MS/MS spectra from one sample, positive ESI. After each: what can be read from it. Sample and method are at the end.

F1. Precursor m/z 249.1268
72.0815 100 "C4H10N+ (C6H11NO3S lost)", 137.0459 80, 150.0584 21 "C5H12NO2S+ (C5H9NO lost)", 128.0531 6 "C6H10NS+ (C4H11NO3 lost)", 55.0551 6 "C4H7+ (C6H14N2O3S lost)", 222.0433 5, 73.0849 4, 249.1263 4 "C10H21N2O3S+ precursor", 102.0377 3, 214.0174 3, 231.0797 3, 133.0320 3, 88.0399 3, 169.0860 3, 215.0915 2, 118.0865 2, 97.0290 2, 120.0811 2
Result: Likely CSCCC(NC(=O)C(N)C(C)C)C(=O)O or a close isomer (C10H20N2O3S, [M+H]+). Likely class: Carboxylic acids and derivatives. Observed at 0.6 min.
Ranked candidates for C10H20N2O3S [M+H]+: CSCCC(NC(=O)C(N)C(C)C)C(=O)O, p=74%; something else, p=26%

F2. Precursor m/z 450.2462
141.0547 100 "C7H9O3+", 303.1776 84 "C11H23N6O4+ (C9H9NO lost)", 450.2462 84 "C20H32N7O5+ precursor", 115.0394 51 "C5H7O3+", 73.0291 50 "C3H5O2+", 97.0290 49 "C5H5O2+", 70.0659 48 "C4H8N+", 109.0289 42 "C6H5O2+", 85.0290 29 "C4H5O2+", 268.1404 27 "C11H18N5O3+ (C9H14N2O2 lost)", 84.0450 26 "C4H6NO+", 285.1675 26 "C11H21N6O3+ (C9H11NO2 lost)", 69.0342 20 "C4H5O+", 286.1509 19 "C11H20N5O4+ (C9H12N2O lost)", 120.0811 19 "C8H10N+", 127.0394 19 "C6H7O3+", 209.0923 18 "C10H13N2O3+", 57.0343 18 "C3H5O+"
Result: [M+H]+ of C20H31N7O5; a weak lead is Gln-Arg-Phe, NC(=O)CCC(N)C(=O)NC(CCCN=C(N)N)C(=O)NC(Cc1ccccc1)C(=O)O or something close to it. Likely class: Polypeptides. A better scan would help confirm this. Observed at 0.6 min.
Ranked candidates for C20H31N7O5 [M+H]+: Gln-Arg-Phe, NC(=O)CCC(N)C(=O)NC(CCCN=C(N)N)C(=O)NC(Cc1ccccc1)C(=O)O, p=63%; something else, p=37%

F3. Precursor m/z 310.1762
213.1235 100 "C10H17N2O3+ (C5H7NO lost)", 70.0659 80 "C4H8N+", 310.1763 41 "C15H24N3O4+ precursor", 126.0552 27 "C6H8NO2+ (C9H16N2O2 lost)", 116.0710 25 "C5H10NO2+ (C10H14N2O2 lost)", 98.0606 23 "C5H8NO+", 195.1130 16 "C10H15N2O2+ (C5H9NO2 lost)", 214.1270 15, 167.1182 4, 71.0693 3, 165.0548 2, 182.0814 2, 196.1165 2, 131.0703 1, 136.0756 1, 97.9717 1
Result: Likely Pro-Pro-Pro, O=C(O)C1CCCN1C(=O)C1CCCN1C(=O)C1CCCN1 or a close isomer (C15H23N3O4, [M+H]+). Likely class: Polypeptides. Observed at 0.6 min.
Ranked candidates for C15H23N3O4 [M+H]+: Pro-Pro-Pro, O=C(O)C1CCCN1C(=O)C1CCCN1C(=O)C1CCCN1, p=79%; something else, p=21%

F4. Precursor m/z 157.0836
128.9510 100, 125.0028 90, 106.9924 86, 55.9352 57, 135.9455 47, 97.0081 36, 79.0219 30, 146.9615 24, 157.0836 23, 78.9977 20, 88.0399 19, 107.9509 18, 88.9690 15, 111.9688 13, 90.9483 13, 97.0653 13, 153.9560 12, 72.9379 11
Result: The ion is C6H14NaO3+. This ion alone may not settle the call. Much of the strong signal is not assigned to this ion. Observed at 0.6 min.

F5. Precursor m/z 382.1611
120.0811 100 "C8H10N+", 249.1234 39 "C13H17N2O3+ (C4H7NO4 lost)", 277.1184 19 "C14H17N2O4+ (C3H7NO3 lost)", 217.0820 13 "C8H13N2O5+ (C9H11NO2 lost)", 102.0553 11 "C4H8NO2+", 121.0844 10, 186.0915 9 "C12H12NO+ (C5H12N2O6 lost)", 84.0450 9 "C4H6NO+", 106.0503 6 "C3H8NO3+", 250.1273 5, 199.0716 5 "C8H11N2O4+ (C9H13NO3 lost)", 278.1221 4, 213.1231 3, 130.0500 3, 70.0659 2, 110.0718 2, 60.0452 2, 177.0328 2
Result: Likely Phe-Glu-Ser, NC(Cc1ccccc1)C(=O)NC(CCC(=O)O)C(=O)NC(CO)C(=O)O or a close isomer (C17H23N3O7, [M+H]+). Likely class: Polypeptides. Observed at 0.6 min.
Ranked candidates for C17H23N3O7 [M+H]+: Phe-Glu-Ser, NC(Cc1ccccc1)C(=O)NC(CCC(=O)O)C(=O)NC(CO)C(=O)O, p=72%; something else, p=28%

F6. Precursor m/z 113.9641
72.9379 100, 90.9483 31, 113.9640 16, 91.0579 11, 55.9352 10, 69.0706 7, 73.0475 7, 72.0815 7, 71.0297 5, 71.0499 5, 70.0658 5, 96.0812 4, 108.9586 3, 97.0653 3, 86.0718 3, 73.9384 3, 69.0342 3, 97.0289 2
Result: Probably not a sample metabolite as such: iron adduct ion, FeC2H4NO+. Observed at 0.6 min.

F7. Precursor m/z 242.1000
242.0999 100 "C9H17NNaO5+ precursor", 86.0970 19 "C5H12N+ (C4H5NaO5 lost)", 83.0610 18, 98.9847 15, 132.1021 14 "C6H14NO2+ (C3H3NaO3 lost)", 197.1285 11, 109.0288 10 "C6H5O2+ (C3H12NNaO3 lost)", 84.0450 10 "C4H6NO+ (C5H11NaO4 lost)", 112.0373 10 "C3H7NNaO2+ (C6H10O3 lost)", 224.0894 8 "C9H15NNaO4+ (H2O lost)", 153.0524 6 "C6H10NaO3+ (C3H7NO2 lost)", 127.0394 5 "C6H7O3+ (C3H10NNaO2 lost)", 196.1446 4, 85.0290 3 "C4H5O2+ (C5H12NNaO3 lost)", 129.0659 2, 69.0342 2 "C4H5O+ (C5H12NNaO4 lost)", 219.9488 2, 114.0666 2
Result: Likely pantothenic acid, CC(C)(CO)C(O)C(=O)NCCC(=O)O (C9H17NO5, [M+Na]+). Observed at 0.6 min.
Ranked candidates for C9H17NO5 [M+Na]+: pantothenic acid, CC(C)(CO)C(O)C(=O)NCCC(=O)O, p=72%; something else, p=28%

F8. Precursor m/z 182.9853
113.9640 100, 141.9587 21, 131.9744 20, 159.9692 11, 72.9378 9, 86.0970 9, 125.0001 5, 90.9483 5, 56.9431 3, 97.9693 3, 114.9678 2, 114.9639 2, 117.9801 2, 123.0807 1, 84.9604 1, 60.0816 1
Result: Reads as inorganic or metal-containing ion. Observed at 0.6 min.

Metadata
Species: Homo sapiens
MS platform: Q Exactive
Study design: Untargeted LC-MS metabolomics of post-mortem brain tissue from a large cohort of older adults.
Sample: material: brain tissue
Title: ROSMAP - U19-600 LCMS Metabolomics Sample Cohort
